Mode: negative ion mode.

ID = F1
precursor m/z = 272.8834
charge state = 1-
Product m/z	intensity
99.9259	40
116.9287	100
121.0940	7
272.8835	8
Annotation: Likely inorganic or metal-containing ion. This scan alone may not settle the call. It comes off at 704 s. Collision energy 77.

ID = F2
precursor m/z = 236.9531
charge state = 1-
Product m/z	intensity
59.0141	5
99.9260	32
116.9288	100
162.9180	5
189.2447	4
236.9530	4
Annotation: Likely metal adduct ion. It comes off at 709 s. Collision energy 77.

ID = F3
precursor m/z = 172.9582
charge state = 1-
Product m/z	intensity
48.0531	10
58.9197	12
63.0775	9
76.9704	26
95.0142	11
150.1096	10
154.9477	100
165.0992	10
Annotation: Likely inorganic or metal-containing ion. It comes off at 710 s. Collision energy 77.

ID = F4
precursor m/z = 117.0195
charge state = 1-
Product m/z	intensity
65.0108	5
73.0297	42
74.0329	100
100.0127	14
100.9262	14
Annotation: Ion C4H5O4-, likely [M-H]- of C4H6O4; structure open. Much of the strong signal is not assigned to this ion. It comes off at 711 s. Collision energy 77.

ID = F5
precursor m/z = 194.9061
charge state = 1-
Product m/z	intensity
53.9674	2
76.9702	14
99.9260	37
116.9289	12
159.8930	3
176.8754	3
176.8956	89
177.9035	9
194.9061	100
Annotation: Likely inorganic or metal-containing ion. It comes off at 707 s. Collision energy 77.

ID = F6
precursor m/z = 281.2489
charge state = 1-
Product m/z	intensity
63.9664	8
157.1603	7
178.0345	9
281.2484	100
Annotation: The ion is C18H33O2-. It comes off at 711 s. Collision energy 77.

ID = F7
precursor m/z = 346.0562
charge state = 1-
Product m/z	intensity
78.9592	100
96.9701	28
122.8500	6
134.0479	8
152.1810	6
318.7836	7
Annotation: Likely adenosine 5'-monophosphate, Nc1ncnc2c1ncn2C1OC(COP(=O)(O)O)C(O)C1O (C10H14N5O7P, [M-H]-). It comes off at 704 s. Collision energy 77.
Annotated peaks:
  78.9592 O3P- metaphosphate
  96.9701 H2O4P- dihydrogen phosphate
  134.0479 C5H4N5- deprotonated adenine
Structure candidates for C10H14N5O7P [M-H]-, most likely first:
  0.84 adenosine 5'-monophosphate, Nc1ncnc2c1ncn2C1OC(COP(=O)(O)O)C(O)C1O
  0.16 none of these

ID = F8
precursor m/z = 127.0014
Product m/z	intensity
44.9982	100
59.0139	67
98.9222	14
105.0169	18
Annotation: Probably not a sample metabolite as such: salt cluster ion, C3H4O4Na-. This scan alone may not settle the call. It comes off at 704 s. Collision energy 77.

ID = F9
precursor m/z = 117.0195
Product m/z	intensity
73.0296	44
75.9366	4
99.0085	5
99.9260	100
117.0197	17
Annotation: Tentatively Succinic acid, O=C(O)CCC(=O)O (C4H6O4, [M-H]-). The spectrum may be mixed. It comes off at 705 s. Collision energy 77.

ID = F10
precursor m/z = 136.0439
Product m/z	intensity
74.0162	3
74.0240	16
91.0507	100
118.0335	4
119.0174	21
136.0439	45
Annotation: Ion formula probably C4H10NO2S-. It comes off at 706 s. Collision energy 77.

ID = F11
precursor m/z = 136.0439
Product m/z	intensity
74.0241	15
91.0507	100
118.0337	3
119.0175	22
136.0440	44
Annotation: Ion formula probably C4H10NO2S-. It comes off at 709 s. Collision energy 77.

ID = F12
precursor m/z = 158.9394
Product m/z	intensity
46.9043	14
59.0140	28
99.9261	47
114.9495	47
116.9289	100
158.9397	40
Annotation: Likely inorganic or metal-containing ion. It comes off at 711 s. Collision energy 77.

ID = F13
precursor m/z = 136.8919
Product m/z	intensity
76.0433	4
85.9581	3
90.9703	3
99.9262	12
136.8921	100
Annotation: Likely inorganic or metal-containing ion. It comes off at 709 s. Collision energy 77.

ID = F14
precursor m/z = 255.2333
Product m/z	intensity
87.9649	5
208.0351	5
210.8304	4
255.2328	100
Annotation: The ion is C16H31O2-. It comes off at 708 s. Collision energy 77.

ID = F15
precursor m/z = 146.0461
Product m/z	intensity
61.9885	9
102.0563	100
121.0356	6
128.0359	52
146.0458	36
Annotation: Likely glutamic acid, NC(CCC(=O)O)C(=O)O (C5H9NO4, [M-H]-). It comes off at 704 s. Collision energy 77.
Annotated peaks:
  102.0563 C4H8NO2- loss of CO2
  128.0359 C5H6NO3- loss of H2O
  146.0458 precursor
Structure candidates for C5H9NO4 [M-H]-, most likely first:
  0.90 glutamic acid, NC(CCC(=O)O)C(=O)O
  0.10 none of these

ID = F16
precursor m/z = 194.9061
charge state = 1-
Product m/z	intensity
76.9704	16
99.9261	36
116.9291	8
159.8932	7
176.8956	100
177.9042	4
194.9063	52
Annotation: Likely inorganic or metal-containing ion. It comes off at 710 s. Collision energy 77.

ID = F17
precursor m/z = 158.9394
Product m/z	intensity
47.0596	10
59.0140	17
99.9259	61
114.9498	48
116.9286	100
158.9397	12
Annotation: Likely inorganic or metal-containing ion. It comes off at 707 s. Collision energy 77.

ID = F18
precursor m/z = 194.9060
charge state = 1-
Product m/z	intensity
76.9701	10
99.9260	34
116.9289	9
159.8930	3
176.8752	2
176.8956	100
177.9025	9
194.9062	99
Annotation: Likely inorganic or metal-containing ion. It comes off at 704 s. Collision energy 77.

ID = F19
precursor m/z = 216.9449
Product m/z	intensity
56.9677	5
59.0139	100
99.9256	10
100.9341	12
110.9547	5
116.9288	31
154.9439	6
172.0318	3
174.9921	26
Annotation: Likely inorganic or metal-containing ion. The spectrum may be mixed. It comes off at 712 s. Collision energy 77.

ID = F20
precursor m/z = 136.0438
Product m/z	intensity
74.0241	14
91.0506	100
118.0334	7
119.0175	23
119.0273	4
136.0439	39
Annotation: Ion formula probably C4H10NO2S-. It comes off at 712 s. Collision energy 77.

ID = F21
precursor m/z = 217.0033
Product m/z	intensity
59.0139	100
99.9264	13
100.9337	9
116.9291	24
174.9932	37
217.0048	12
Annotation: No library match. Ranked ion formulas (unconfirmed): C4H11O6P2- (score 0.12, explains 58%). Neutral losses: C2H2O to 174.9932. It comes off at 711 s. Collision energy 77.

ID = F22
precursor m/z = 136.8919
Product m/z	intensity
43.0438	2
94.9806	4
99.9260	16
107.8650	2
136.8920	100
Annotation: Likely inorganic or metal-containing ion. It comes off at 706 s. Collision energy 77.

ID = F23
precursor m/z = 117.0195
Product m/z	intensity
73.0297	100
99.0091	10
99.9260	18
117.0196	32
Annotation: Tentatively Succinic acid, O=C(O)CCC(=O)O (C4H6O4, [M-H]-). It comes off at 709 s. Collision energy 77.
Annotated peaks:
  73.0297 C3H5O2- loss of CO2
  99.0091 C4H3O3- loss of H2O
  117.0196 precursor
Structure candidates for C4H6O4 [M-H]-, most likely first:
  0.60 Succinic acid, O=C(O)CCC(=O)O
  0.40 none of these

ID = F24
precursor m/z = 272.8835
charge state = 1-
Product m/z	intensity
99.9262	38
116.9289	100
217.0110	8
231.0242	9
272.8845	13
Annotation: Likely inorganic or metal-containing ion. It comes off at 708 s. Collision energy 77.

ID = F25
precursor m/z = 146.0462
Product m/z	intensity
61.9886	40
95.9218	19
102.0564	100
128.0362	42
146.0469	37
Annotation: The ion is C5H8NO4-. This scan alone may not settle the call. It comes off at 708 s. Collision energy 77.
Annotated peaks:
  102.0564 C4H8NO2- loss of CO2
  128.0362 C5H6NO3- loss of H2O
  146.0469 precursor

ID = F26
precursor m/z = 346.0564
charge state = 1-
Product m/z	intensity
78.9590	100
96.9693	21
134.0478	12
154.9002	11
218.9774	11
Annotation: Likely adenosine 5'-monophosphate, Nc1ncnc2c1ncn2C1OC(COP(=O)(O)O)C(O)C1O (C10H14N5O7P, [M-H]-). It comes off at 713 s. Collision energy 77.
Annotated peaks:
  78.9590 O3P- metaphosphate
  96.9693 H2O4P- dihydrogen phosphate
  134.0478 C5H4N5- deprotonated adenine
Structure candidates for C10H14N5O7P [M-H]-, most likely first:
  0.84 adenosine 5'-monophosphate, Nc1ncnc2c1ncn2C1OC(COP(=O)(O)O)C(O)C1O
  0.16 none of these

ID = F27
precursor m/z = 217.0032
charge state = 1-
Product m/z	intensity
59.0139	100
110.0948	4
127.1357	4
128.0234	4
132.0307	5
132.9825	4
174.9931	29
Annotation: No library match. Ranked ion formulas (unconfirmed): C4H11O6P2- (score 0.31, explains 68%). Neutral losses: C2H2O to 174.9931. It comes off at 705 s. Collision energy 77.

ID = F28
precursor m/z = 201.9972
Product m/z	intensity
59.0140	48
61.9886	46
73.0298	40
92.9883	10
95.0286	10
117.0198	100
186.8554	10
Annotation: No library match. Formula: undetermined. It comes off at 711 s. Collision energy 77.

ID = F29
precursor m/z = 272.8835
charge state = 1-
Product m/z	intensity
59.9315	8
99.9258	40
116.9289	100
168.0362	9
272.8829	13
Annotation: Likely inorganic or metal-containing ion. It comes off at 712 s. Collision energy 77.

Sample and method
Acquired on: Thermo Orbitrap Exploris 240
Run type: pooled QC
Sample: material: Bacterial cells
Title: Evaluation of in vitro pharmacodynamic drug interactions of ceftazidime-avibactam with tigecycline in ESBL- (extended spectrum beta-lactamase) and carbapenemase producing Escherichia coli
